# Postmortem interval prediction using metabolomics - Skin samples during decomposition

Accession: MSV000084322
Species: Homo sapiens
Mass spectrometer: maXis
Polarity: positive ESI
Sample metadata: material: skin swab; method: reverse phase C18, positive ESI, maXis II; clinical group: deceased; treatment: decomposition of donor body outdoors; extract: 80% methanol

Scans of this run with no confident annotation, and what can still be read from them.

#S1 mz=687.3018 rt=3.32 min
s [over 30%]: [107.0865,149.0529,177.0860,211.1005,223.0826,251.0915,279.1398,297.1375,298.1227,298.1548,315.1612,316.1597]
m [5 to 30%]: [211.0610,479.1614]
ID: By mass alone: 107.0865 C8H11+.

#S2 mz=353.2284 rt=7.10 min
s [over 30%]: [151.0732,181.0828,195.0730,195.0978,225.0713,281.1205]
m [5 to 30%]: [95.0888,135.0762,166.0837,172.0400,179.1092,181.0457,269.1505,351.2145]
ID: Tentative composition C18H34NaO5+. The call may need more than this one scan.

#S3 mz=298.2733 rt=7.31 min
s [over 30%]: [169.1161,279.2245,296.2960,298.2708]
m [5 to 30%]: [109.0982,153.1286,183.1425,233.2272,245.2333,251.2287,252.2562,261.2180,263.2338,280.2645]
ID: Tentative composition C18H36NO2+.
